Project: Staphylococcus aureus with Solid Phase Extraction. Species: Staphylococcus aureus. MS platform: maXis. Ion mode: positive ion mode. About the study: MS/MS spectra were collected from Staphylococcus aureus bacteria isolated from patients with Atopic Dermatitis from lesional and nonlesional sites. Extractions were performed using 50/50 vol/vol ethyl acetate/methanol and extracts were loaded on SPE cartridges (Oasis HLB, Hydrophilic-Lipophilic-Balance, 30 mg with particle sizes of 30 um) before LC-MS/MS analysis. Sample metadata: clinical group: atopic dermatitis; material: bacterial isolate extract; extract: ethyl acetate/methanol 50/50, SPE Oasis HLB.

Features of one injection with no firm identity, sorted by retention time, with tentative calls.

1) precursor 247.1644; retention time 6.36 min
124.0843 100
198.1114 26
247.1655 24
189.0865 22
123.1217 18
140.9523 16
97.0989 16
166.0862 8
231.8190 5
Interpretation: Ion formula probably C12H19N6+. This scan alone may not settle the call. Some main peaks are unassigned, so the spectrum may be mixed.

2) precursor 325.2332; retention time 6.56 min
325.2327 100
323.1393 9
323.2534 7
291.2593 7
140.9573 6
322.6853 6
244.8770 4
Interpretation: Composition C17H34NaO4+; not identified further. This ion alone may not settle the call.

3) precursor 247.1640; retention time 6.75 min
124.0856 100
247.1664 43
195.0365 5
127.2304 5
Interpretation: Ion formula probably C12H19N6+. This scan alone may not settle the call. (p = 0.83).
Peak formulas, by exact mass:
m/z 247.1664 C12H19N6+ (precursor)
m/z 124.0856 C6H10N3+

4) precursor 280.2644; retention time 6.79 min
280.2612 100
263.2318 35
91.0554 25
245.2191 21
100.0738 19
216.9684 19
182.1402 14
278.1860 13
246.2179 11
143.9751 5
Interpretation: Composition C18H34NO+; not identified further. This scan alone may not settle the call.

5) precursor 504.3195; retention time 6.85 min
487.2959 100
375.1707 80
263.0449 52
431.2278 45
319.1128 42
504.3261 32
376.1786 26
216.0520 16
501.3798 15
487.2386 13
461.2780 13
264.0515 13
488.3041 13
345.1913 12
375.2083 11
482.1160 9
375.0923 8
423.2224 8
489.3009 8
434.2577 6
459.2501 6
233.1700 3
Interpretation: Ion formula probably C29H47NO4P+. (p = 0.57).
Peak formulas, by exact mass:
m/z 504.3261 C29H47NO4P+ (precursor)
m/z 487.2959 C29H44O4P+ loss of NH3
m/z 461.2780 C27H42O4P+ loss of C2H5N
m/z 375.2083 C22H32O3P+
m/z 375.1707 C21H28O4P+
m/z 263.0449 C13H12O4P+
Structure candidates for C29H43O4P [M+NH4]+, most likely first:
CC(C)(C)c1cc2c(c(C(C)(C)C)c1)OP(=O)(O)Oc1c(cc(C(C)(C)C)cc1C(C)(C)C)C2: 47%
not listed: 53%

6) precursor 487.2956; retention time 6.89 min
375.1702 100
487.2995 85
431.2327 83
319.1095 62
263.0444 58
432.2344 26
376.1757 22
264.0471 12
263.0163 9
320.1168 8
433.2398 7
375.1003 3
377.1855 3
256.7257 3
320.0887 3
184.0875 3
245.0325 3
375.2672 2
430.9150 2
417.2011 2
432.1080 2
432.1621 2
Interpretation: [M+H]+ of C29H43O4P; best candidate, uncertain: CC(C)(C)c1cc2c(c(C(C)(C)C)c1)OP(=O)(O)Oc1c(cc(C(C)(C)C)cc1C(C)(C)C)C2. Likely class: Organic phosphoric acids and derivatives. (p = 0.55).
Peak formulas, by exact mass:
m/z 487.2995 C29H44O4P+ (precursor)
m/z 431.2327 C25H36O4P+ loss of C4H8
m/z 375.1702 C21H28O4P+
m/z 319.1095 C17H20O4P+
m/z 263.0444 C13H12O4P+
Structure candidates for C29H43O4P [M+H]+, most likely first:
CC(C)(C)c1cc2c(c(C(C)(C)C)c1)OP(=O)(O)Oc1c(cc(C(C)(C)C)cc1C(C)(C)C)C2: 55%
COP1(=O)Oc2c(cc(C(C)(C)C)cc2C(C)(C)C)-c2cc(C(C)(C)C)cc(C(C)(C)C)c2O1: 3%
CC(C)(C)c1cc(C(C)(C)C)c2cc1Cc1cc(c(C(C)(C)C)cc1C(C)(C)C)OP(=O)(O)O2: 3%
not listed: 39%

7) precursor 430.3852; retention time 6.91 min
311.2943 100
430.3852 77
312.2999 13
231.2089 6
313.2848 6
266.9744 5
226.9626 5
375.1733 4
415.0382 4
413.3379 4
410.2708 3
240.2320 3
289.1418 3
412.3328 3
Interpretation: Ion formula probably C25H52NO4+. (p = 0.87).
Peak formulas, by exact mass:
m/z 430.3852 C25H52NO4+ (precursor)
m/z 313.2848 C23H37+
m/z 311.2943 C20H39O2+
m/z 231.2089 C17H27+
Structure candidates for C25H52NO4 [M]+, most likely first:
bis(2-hydroxyethyl)-methyl-(2-octadecanoyloxyethyl)azanium, CCCCCCCCCCCCCCCCCC(=O)OCC[N+](C)(CCO)CCO: 45%
not listed: 55%

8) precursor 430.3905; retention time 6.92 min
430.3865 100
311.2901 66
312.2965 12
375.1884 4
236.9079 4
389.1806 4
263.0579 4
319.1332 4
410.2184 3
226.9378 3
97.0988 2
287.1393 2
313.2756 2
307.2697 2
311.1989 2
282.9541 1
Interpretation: Ion formula probably C25H52NO4+. This scan alone may not settle the call. (p = 0.72).
Peak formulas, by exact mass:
m/z 430.3865 C25H52NO4+ (precursor)
m/z 311.2901 C20H39O2+
